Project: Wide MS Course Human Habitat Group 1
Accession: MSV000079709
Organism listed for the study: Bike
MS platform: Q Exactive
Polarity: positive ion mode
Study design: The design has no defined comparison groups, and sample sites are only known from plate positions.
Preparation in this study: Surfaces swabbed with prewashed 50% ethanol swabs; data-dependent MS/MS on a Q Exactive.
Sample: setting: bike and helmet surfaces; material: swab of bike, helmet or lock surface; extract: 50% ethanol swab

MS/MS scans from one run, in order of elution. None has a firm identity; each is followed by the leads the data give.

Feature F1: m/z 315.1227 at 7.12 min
MEDIUM [10-50%]: 105.034 [C7H5O+] 150.063. LARGE [above 50% of base peak]: 149.060 [C9H9O2+].
What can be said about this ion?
Likely Diethylene glycol dibenzoate, O=C(OCCOCCOC(=O)c1ccccc1)c1ccccc1 or a close isomer (C18H18O5, [M+H]+).
Chance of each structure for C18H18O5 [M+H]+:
- 0.42 Diethylene glycol dibenzoate, O=C(OCCOCCOC(=O)c1ccccc1)c1ccccc1
- 0.58 other

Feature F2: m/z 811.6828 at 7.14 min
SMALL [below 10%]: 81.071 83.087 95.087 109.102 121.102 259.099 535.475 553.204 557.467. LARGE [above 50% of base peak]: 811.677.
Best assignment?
Ion formula probably C52H91O6+. This scan alone may not settle the call.

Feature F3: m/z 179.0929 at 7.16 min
MEDIUM [10-50%]: 95.061 [C5H7N2+] 97.076 [C5H9N2+] 110.072 [C5H8N3+] 116.972 122.072 [C6H8N3+] 136.087 [C7H10N3+] 138.102 139.098 179.093 [C8H11N4O+ precursor]. LARGE [above 50% of base peak]: 137.082 [C6H9N4+].
Which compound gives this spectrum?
Ion C8H11N4O+, likely [M+H]+ of C8H10N4O; structure open.

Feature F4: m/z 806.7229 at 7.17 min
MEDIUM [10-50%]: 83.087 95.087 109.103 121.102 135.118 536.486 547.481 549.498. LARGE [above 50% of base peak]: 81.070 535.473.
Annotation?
Small ions: 81.070 C6H9+. No formula scored well. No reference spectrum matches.

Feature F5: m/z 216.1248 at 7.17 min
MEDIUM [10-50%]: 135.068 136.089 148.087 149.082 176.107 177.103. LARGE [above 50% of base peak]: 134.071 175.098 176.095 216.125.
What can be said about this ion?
Ion formula probably C11H14N5+. This spectrum alone may not be enough to confirm it.

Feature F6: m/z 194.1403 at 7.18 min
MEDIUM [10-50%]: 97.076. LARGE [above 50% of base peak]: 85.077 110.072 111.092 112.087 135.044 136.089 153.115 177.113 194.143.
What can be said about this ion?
Precursor loses NH3 to 177.113. Small ions: 111.092 C6H11N2+, 97.076 C5H9N2+, 85.077 C4H9N2+. No formula scored well. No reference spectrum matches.

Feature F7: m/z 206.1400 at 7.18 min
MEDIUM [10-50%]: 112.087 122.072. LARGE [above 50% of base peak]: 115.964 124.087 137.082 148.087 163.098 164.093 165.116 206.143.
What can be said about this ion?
Precursor loses C3H6 to 164.093. Small ions: 164.093 C7H10N5+, 163.098 C8H11N4+, 148.087 C8H10N3+, 137.082 C6H9N4+, 124.087 C6H10N3+, 122.072 C6H8N3+, 112.087 C5H10N3+. No formula scored well. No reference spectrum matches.

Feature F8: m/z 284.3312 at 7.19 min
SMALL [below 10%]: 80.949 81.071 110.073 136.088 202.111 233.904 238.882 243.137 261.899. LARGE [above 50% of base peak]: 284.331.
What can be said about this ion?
Ion formula C19H42N+; adduct and structure open. This scan alone may not settle the call.
